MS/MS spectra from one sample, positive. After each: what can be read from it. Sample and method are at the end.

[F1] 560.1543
323.1058	100 [C15H19N2O4S+]
189.0701	77
160.0434	57 [C6H10NO2S+]
367.0970	23 [C16H19N2O6S+]
191.0790	21
324.1072	16
161.0466	14
183.0598	13 [C8H11N2OS+]
349.0819	12
319.1521	11 [C13H23N2O7+]
Annotation?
Likely formula C22H26N2O12S ([M+NH4]+, ion C22H30N3O12S+). (p = 0.78). Retention 0.5 min.

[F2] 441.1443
122.0607	100 [C7H8NO+]
174.0580	68 [C7H12NO2S+]
189.0689	65 [C7H13N2O2S+]
179.0816	65 [C9H11N2O2+]
128.0521	35
191.0842	22
323.1054	20 [C15H19N2O4S+]
163.0876	15 [C9H11N2O+]
178.0981	15 [C9H12N3O+]
275.0677	14
What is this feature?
Likely formula C18H24N4O7S ([M+H]+, ion C18H25N4O7S+). (p = 0.90). Retention 1.5 min.

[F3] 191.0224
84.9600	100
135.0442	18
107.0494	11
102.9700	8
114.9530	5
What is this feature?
Likely inorganic or metal-containing ion. (p = 0.80). Retention 2.4 min.

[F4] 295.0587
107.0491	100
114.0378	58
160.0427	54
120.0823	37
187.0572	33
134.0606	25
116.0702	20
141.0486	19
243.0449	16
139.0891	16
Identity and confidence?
Small ions: 116.0702 C5H10NO2+. Retention 2.9 min.

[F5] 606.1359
349.0859	100
160.0432	66 [C6H10NO2S+]
309.0555	64
217.0608	48
430.0723	38
332.0585	34
402.0811	30
241.0297	25
275.0684	19
310.0579	17
Annotation?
Likely formula C22H31N5O9S3 ([M+H]+, ion C22H32N5O9S3+). (p = 0.90). Retention 2.9 min.
Structure candidates for C22H31N5O9S3 [M+H]+, most likely first: CC1(C)SC(C(NC(=O)C(N)c2ccc(O)cc2)C(=O)NC(CSSCC(N)C(=O)O)C(=O)O)NC1C(=O)O (in silico), p=21%; something else, p=79%

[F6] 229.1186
84.0445	100 [C4H6NO+]
72.0814	52 [C4H10N+]
116.0701	52 [C5H10NO2+]
86.0965	46 [C5H12N+]
138.0908	15 [C8H12NO+ (loss of C2H5NO3)]
70.0660	15 [C4H8N+]
183.1122	15
84.9607	11
118.0881	11
155.1195	10
Which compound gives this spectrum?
Likely formula C10H16N2O4 ([M+H]+, ion C10H17N2O4+). (p = 0.87). Retention 3.0 min.
Structure candidates for C10H16N2O4 [M+H]+, most likely first: Pyroglutamylvaline, CC(C)C(NC(=O)C1CCC(=O)N1)C(=O)O, p=23%; Hydroxyprolyl-Proline, O=C(O)C1CCCN1C(=O)C1CC(O)CN1, p=3%; CC(C)C(N)C(=O)N1C(=O)CCC1C(=O)O, p=3%; something else, p=71%

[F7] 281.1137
120.0814	100 [C8H10N+]
191.1030	21
166.0863	10 [C9H12NO2+]
205.1208	9
131.0509	9
148.0762	9 [C9H10NO+]
121.0835	7
236.1391	7
70.0661	7 [C4H8N+]
177.1000	6
Annotation?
Ion formula probably C13H17N2O5+. (p = 0.59). Retention 3.0 min.
Structure candidates for C13H16N2O5 [M+H]+, most likely first: H-phe-asp-oh, NC(Cc1ccccc1)C(=O)NC(CC(=O)O)C(=O)O, p=15%; Asp-Phe, NC(CC(=O)O)C(=O)NC(Cc1ccccc1)C(=O)O, p=7%; something else, p=78%

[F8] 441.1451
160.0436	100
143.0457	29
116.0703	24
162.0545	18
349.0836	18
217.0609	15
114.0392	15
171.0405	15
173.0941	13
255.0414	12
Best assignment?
Small ions: 171.0405 C6H7N2O4+, 143.0457 C5H7N2O3+, 116.0703 C5H10NO2+. Retention 3.0 min.

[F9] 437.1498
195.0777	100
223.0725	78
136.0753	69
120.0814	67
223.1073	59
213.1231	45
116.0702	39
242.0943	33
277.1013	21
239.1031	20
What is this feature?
Small ions: 120.0814 C8H10N+, 116.0702 C5H10NO2+. Retention 3.1 min.

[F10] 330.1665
197.1293	100 [C10H17N2O2+]
86.0972	83 [C5H12N+]
84.0451	56 [C4H6NO+]
116.0723	17
198.1335	13
152.1066	13 [C9H14NO+]
189.0693	13
110.0710	12 [C5H8N3+]
129.0661	12 [C5H9N2O2+]
173.0907	11
What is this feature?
Likely formula C14H23N3O6 ([M+H]+, ion C14H24N3O6+). (p = 0.76). Retention 3.1 min.

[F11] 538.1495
198.0589	100 [C9H12NO2S+]
151.0998	63 [C9H13NO+•]
136.0762	39 [C8H10NO+]
168.1021	31 [C9H14NO2+]
165.0659	28 [C8H9N2O2+]
195.0228	26
180.0484	23 [C9H10NOS+]
150.0913	17 [C9H12NO+]
362.1176	16 [C17H20N3O4S+]
199.0617	10
Best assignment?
Ion formula probably C23H28N3O10S+. (p = 0.58). Retention 3.2 min.

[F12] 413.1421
136.0623	100 [C5H6N5+]
162.0425	58
189.0692	36
70.0650	23 [C4H8N+]
171.0796	16 [C10H9N3+•]
160.0444	16
251.1410	14
281.0984	12 [C9H17N2O8+]
128.0721	12
129.1032	12 [C6H13N2O+]
What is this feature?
[M+H]+ of C15H20N6O8; probably N6-Threonylcarbamoyladenosine, CC(O)C(NC(=O)Nc1ncnc2c1ncn2C1OC(CO)C(O)C1O)C(=O)O or a near isomer. (p = 0.76). Retention 3.2 min.
Structure candidates for C15H20N6O8 [M+H]+, most likely first: N6-Threonylcarbamoyladenosine, CC(O)C(NC(=O)Nc1ncnc2c1ncn2C1OC(CO)C(O)C1O)C(=O)O, p=47%; CC(O)C(NC(=O)Nc1ncnc2c1ncn2C1(CO)OCC(O)C1O)C(=O)O, p=4%; CC(O)C(N)C(=O)OC(=O)Nc1ncnc2c1ncn2C1OC(CO)C(O)C1O, p=3%; something else, p=46%

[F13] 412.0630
168.0482	100 [C8H10NOS+]
332.1065	83 [C16H18N3O3S+ (loss of SO3)]
165.0661	72 [C8H9N2O2+]
137.0833	63 [C8H11NO+•]
136.0760	39 [C8H10NO+]
299.1274	22 [C16H17N3O3+•]
333.1094	13
169.0497	8
154.0856	7
284.1041	7 [C15H14N3O3+]
Annotation?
Likely formula C16H17N3O6S2 ([M+H]+, ion C16H18N3O6S2+). This scan alone may not settle the call. (p = 0.71). Retention 3.2 min.

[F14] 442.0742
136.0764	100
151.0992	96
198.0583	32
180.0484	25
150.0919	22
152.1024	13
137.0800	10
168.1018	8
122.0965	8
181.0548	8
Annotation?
Small ions: 150.0919 C9H12NO+, 136.0764 C8H10NO+, 122.0965 C8H12N+. Retention 3.3 min.

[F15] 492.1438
316.1122	100 [C16H18N3O2S+]
182.0638	69 [C9H12NOS+]
492.1448	27 [precursor]
317.1139	21
150.0915	17 [C9H12NO+]
135.0562	16 [C7H7N2O+]
283.1329	14
151.0987	9
183.0674	8
120.0814	8 [C8H10N+]
Identity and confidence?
Ion formula probably C22H26N3O8S+. (p = 0.70). Retention 3.3 min.
Structure candidates for C22H25N3O8S [M+H]+, most likely first: COc1c(C)cnc(CSc2nc3ccc(OC4OC(C(=O)O)C(O)C(O)C4O)cc3[nH]2)c1C (in silico), p=17%; something else, p=83%

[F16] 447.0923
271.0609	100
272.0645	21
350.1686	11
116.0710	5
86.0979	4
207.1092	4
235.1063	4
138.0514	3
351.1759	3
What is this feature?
Losses from the precursor: C6H8O6 to 271.0609. Small ions: 116.0710 C5H10NO2+. Retention 3.4 min.

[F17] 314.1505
140.0715	100 [C7H10NO2+]
299.1278	97 [C16H17N3O3+•]
314.1514	72 [precursor]
270.1237	69 [C15H16N3O2+ (loss of C2H4O)]
122.0604	66 [C7H8NO+]
284.1011	50
296.1045	47
255.1016	46 [C16H15O3+ (loss of CH5N3)]
114.0668	23 [C4H8N3O+]
227.1058	20 [C13H13N3O+•]
Best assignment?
Likely formula C17H19N3O3 ([M+H]+, ion C17H20N3O3+). (p = 0.81). Retention 3.4 min.

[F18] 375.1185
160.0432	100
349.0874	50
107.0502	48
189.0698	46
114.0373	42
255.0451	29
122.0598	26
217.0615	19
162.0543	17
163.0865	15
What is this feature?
Small ions: 107.0502 C7H7O+. Retention 3.5 min.

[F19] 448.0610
285.0759	100
218.0123	77 [C7H8NO5S+]
368.1043	21 [C17H19N3NaO3S+ (loss of SO3)]
286.0780	14
187.1076	13 [C8H15N2O3+]
202.9873	12
219.0157	9
217.0065	8
160.0418	7
369.1062	6
What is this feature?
Likely formula C17H19N3O6S2 ([M+Na]+, ion C17H19N3NaO6S2+). This scan alone may not settle the call. (p = 0.70). Retention 3.6 min.

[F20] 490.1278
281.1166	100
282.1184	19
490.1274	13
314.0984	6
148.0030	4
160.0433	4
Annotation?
Candidate ion formulas, none certain: C22H24N3O8S+ (score 0.32, explains 85%). Retention 3.8 min.

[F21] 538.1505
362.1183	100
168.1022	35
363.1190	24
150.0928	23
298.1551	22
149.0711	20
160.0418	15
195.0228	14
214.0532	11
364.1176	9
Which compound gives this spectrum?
Losses from the precursor: C6H8O6 to 362.1183. Retention 3.8 min.

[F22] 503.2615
255.0662	100
315.1458	30 [C16H19N4O3+]
86.0967	18 [C5H12N+]
188.0729	16
143.1166	14
101.0709	12 [C4H9N2O+]
185.1654	11 [C10H21N2O+]
187.1450	10 [C9H19N2O2+]
316.1305	10 [C16H18N3O4+]
270.1238	10 [C15H16N3O2+]
What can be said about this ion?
Likely formula C24H34N6O6 ([M+H]+, ion C24H35N6O6+). This scan alone may not settle the call. (p = 0.88). Retention 3.8 min.
Structure candidates for C24H34N6O6 [M+H]+, most likely first: CCC(C)C(NC(=O)CN)C(=O)NC(CCC(N)=O)C(=O)NC(Cc1c[nH]c2ccccc12)C(=O)O (in silico), p=6%; CC(C)CC(NC(=O)CN)C(=O)NC(CCC(N)=O)C(=O)NC(Cc1c[nH]c2ccccc12)C(=O)O (in silico), p=4%; something else, p=90%

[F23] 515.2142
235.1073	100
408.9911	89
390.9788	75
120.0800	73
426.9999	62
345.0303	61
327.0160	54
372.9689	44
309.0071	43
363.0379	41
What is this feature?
Ion formula probably C25H31N4O8+. Retention 3.9 min.

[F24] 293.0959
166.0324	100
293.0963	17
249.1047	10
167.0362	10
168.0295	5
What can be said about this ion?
Candidate ion formulas, none certain: C14H17N2O3S+ (score 0.33, explains 47%). Retention 3.9 min.

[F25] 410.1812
234.1492	100 [C14H20NO2+]
218.1186	45 [C13H16NO2+]
235.1517	18
217.1237	15 [C14H17O2+]
190.0872	12 [C11H12NO2+]
219.1231	8
410.1806	7 [precursor]
189.1282	7 [C13H17O+]
113.0254	5
192.1000	4
Which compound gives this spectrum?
Ion formula probably C20H28NO8+. This scan alone may not settle the call. (p = 0.72). Retention 4.4 min.

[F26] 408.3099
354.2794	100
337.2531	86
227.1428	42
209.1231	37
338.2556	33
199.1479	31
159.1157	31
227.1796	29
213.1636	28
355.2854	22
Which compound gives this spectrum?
Candidate ion formulas, none certain: C24H42NO4+ (score 0.33, explains 42%). Losses from the precursor: 3 H2O to 354.2794. Retention 5.1 min.

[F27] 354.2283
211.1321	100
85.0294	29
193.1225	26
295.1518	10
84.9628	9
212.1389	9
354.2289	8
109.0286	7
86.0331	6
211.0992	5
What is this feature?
Ion formula probably C19H32NO5+. This scan alone may not settle the call. Retention 5.3 min.

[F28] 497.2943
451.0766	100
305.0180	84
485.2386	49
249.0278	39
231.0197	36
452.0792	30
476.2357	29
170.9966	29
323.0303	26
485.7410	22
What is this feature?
No annotation. Retention 5.7 min.

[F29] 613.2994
313.1560	100 [C18H21N2O3+]
314.1588	24
311.1380	11 [C15H21NO6+•]
611.2805	9
315.1610	5
613.3027	4 [precursor]
Annotation?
[M+H]+ of C35H40N4O6; a weak lead is C=CC1=C(C)C(=Cc2[nH]c(Cc3[nH]c(C=C4NC(=O)C(C=C)=C4C)c(C)c3CCC(=O)OC)c(CCC(=O)OC)c2C)NC1=O or something close to it. (p = 0.51). Retention 6.9 min.
Structure candidates for C35H40N4O6 [M+H]+, most likely first: C=CC1=C(C)C(=Cc2[nH]c(Cc3[nH]c(C=C4NC(=O)C(C)=C4C=C)c(C)c3CCC(=O)OC)c(CCC(=O)OC)c2C)NC1=O, p=30%; C=CC1=C(C)C(=O)NC1=Cc1[nH]c(Cc2[nH]c(C=C3NC(=O)C(C)=C3C=C)c(C)c2CCC(=O)OC)c(CCC(=O)OC)c1C, p=17%; C=CC1=C(C)C(=Cc2[nH]c(Cc3[nH]c(C=C4NC(=O)C(C=C)=C4C)c(C)c3C(C)CC(=O)O)c(C(C)CC(=O)O)c2C)NC1=O, p=8%; C=CC1=C(C)C(=Cc2[nH]c(Cc3[nH]c(C=C4NC(=O)C(C=C)=C4C)c(C)c3CCC(=O)OC)c(CCC(=O)OC)c2C)NC1=O, p=7%; C=CC1=C(C)C(=O)NC1=Cc1[nH]c(Cc2[nH]c(C=C3NC(=O)C(C)=C3C=C)c(C)c2CC(C)C(=O)O)c(CC(C)C(=O)O)c1C, p=4%; something else, p=34%

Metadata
Species: Acinonyx jubatus
Mass spectrometer: maXis
Material: feces
Health: healthy
Treatment: original diet (Special Beef)
Method: C18 positive ESI maXis
Data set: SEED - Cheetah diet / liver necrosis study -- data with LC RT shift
